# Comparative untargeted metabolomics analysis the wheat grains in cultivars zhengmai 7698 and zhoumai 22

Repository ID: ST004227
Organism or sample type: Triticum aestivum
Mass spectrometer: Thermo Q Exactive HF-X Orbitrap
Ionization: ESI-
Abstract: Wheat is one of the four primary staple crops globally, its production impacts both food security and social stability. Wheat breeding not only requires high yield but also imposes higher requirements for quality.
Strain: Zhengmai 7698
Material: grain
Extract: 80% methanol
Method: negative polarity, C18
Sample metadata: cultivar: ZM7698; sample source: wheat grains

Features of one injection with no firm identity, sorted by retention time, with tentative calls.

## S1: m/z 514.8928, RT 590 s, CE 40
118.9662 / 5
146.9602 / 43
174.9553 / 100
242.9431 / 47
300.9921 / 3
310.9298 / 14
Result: Likely inorganic or metal-containing ion. A better scan would help confirm this.

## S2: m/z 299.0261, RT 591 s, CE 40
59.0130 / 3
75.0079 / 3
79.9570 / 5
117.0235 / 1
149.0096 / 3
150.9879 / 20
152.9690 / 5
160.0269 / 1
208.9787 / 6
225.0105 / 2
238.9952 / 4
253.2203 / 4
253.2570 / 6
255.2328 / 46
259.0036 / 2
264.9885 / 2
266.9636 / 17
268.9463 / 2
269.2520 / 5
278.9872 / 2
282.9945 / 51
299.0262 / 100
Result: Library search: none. No confident formula. The spectrum may be mixed.

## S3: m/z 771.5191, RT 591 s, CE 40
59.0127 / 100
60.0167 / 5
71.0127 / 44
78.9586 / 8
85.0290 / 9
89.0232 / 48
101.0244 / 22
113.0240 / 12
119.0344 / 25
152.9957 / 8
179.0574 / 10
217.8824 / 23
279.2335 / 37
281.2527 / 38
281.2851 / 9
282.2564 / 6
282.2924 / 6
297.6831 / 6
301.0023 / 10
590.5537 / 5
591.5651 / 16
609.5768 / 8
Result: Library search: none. No confident formula. The spectrum may be mixed.

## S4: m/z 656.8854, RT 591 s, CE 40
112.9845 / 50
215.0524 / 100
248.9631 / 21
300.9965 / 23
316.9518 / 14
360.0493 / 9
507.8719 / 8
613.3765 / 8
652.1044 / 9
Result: Likely inorganic or metal-containing ion. A better scan would help confirm this.

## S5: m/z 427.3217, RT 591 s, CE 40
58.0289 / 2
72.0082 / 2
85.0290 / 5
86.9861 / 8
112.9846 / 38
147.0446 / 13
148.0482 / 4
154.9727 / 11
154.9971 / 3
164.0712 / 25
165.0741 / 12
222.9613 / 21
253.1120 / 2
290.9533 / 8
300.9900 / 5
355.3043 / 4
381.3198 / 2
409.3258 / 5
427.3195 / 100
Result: Ion formula probably C28H43O3-. Another ion of the same compound would help confirm this. The spectrum may be mixed.

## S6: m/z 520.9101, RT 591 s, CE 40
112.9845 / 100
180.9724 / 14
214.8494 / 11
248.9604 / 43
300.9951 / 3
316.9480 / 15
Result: Likely inorganic or metal-containing ion.

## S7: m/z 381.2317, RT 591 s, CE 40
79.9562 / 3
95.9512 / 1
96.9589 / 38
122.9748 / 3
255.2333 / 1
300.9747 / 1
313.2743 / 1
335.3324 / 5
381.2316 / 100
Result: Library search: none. Candidate ion formulas, none certain: C18H37O6S- (68% of fragment height). Under C18H37O6S-: fragment formulas: 122.9748 C2H3O4S-, 96.9589 HO4S-.

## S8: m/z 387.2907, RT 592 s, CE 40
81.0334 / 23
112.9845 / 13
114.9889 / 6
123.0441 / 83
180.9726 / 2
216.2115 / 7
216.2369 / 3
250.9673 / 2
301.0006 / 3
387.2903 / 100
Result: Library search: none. Candidate ion formulas, none certain: C25H39O3- (38% of fragment height). Top candidate: [M-H]- of C25H40O3. Under C25H39O3-: assigned ions: 123.0441 C7H7O2-, 81.0334 C5H5O-.

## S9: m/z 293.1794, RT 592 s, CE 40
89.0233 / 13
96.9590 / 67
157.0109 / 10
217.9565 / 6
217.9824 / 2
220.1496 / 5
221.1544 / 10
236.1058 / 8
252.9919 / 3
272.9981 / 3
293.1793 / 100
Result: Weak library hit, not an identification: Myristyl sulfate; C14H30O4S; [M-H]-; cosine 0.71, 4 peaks. Candidate ion formulas, none certain: C14H29O4S- (57% of fragment height). Top candidate: [M-H]- of C14H30O4S. Under C14H29O4S-: assigned ions: 96.9590 HO4S-, 89.0233 C3H5O3-.

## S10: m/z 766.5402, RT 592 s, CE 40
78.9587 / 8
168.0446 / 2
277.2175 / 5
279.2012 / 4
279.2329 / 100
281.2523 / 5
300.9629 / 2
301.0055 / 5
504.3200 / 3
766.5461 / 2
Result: Ion formula C43H77NO8P-; adduct and structure open. A better scan would help confirm this.

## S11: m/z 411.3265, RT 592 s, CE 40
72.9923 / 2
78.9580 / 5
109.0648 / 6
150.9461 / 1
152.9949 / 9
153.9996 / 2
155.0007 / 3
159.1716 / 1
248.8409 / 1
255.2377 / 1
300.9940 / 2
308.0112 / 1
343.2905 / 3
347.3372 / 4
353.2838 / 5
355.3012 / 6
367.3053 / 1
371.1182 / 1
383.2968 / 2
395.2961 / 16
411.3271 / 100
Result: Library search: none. No confident formula. The spectrum may be mixed.

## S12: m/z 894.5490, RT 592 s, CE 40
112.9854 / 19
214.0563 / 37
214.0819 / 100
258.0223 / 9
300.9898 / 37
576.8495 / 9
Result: Ion formula probably C46H82NNaO12P-. Another ion of the same compound would help confirm this.

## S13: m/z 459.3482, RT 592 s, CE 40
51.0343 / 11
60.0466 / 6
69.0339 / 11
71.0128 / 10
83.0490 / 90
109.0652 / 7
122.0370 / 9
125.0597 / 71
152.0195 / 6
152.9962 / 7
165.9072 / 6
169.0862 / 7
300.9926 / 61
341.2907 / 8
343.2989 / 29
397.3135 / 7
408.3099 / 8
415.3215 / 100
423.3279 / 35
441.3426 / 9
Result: Likely formula C29H48O4 ([M-H]-, ion C29H47O4-). The spectrum may be mixed.

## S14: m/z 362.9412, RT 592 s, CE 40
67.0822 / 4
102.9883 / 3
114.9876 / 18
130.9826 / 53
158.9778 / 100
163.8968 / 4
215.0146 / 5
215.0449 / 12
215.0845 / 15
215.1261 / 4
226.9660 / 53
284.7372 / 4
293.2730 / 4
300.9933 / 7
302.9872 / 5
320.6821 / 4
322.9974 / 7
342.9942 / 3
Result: Likely inorganic or metal-containing ion.

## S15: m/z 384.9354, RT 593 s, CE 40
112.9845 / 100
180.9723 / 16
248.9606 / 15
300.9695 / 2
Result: Probably not a sample metabolite as such: salt cluster ion, C6O6F9Na2-.
